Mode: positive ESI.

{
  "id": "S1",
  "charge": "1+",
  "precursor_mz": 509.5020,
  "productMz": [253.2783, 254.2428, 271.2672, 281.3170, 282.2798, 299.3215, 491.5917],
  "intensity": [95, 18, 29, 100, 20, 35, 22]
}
Composition C32H65N2O2+; not identified further. A better scan would help confirm this. Eluted at 54.4 min.

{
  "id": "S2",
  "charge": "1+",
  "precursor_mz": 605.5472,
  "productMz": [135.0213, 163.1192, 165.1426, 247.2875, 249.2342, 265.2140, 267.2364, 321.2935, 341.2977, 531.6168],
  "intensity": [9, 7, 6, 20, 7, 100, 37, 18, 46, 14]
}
Composition C39H73O4+; not identified further. A better scan would help confirm this. Eluted at 54.7 min.

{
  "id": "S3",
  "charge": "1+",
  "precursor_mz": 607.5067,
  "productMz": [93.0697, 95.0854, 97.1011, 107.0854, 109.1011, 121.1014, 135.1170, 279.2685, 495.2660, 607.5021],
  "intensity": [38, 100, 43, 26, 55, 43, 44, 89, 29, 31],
  "assignment": ["C7H9+", "C7H11+", "C7H13+", "C8H11+", "C8H13+", "C9H13+", "C10H15+", "C19H35O+", "", "C41H67O3+ (precursor)"]
}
Best ion formula, uncertain: C41H67O3+. Eluted at 54.8 min.

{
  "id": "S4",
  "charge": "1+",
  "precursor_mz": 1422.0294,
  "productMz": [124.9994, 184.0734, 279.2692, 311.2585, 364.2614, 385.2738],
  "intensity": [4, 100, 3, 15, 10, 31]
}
Probably PE O-34:3, C39H74NO7P, as [2M+Na]+. This ion alone may not settle the call. (p = 0.82). Eluted at 55.0 min.

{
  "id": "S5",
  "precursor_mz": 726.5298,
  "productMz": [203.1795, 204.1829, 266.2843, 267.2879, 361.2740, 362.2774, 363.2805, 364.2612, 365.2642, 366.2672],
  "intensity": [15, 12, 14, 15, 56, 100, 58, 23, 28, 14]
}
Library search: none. No confident formula. Eluted at 55.4 min.

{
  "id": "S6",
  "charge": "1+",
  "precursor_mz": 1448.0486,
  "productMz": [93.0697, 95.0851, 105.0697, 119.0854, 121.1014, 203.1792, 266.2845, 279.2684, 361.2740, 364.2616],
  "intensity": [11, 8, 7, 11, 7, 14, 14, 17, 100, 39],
  "assignment": ["C7H9+", "C7H11+", "C8H9+", "C9H11+", "C9H13+", "C15H23+", "C18H36N+", "C19H35O+", "C23H37O3+", "C18H39NO4P+"]
}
Probably PE O-36:5, C41H74NO7P, as [2M+H]+. This ion alone may not settle the call. (p = 0.79). Eluted at 55.5 min.

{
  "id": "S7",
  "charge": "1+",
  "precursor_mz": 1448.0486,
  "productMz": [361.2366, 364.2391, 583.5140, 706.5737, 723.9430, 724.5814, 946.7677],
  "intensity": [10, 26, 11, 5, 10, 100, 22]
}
Best ion formula, uncertain: C82H149N2O14P2+. This ion alone may not settle the call. Some main peaks are unassigned, so the spectrum may be mixed. Eluted at 55.5 min.

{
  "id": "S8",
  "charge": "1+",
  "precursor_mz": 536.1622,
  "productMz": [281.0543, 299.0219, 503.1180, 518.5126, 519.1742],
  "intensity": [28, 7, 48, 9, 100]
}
Likely siloxane background ion. A better scan would help confirm this. (p = 0.93). Eluted at 55.6 min.

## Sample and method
Species: Homo sapiens
MS platform: LTQ Orbitrap Velos
Material: Calu-3 2B4 cells
Treatment: mock infection
Method: lipidomics, positive mode
Time: 24 hours
Dataset: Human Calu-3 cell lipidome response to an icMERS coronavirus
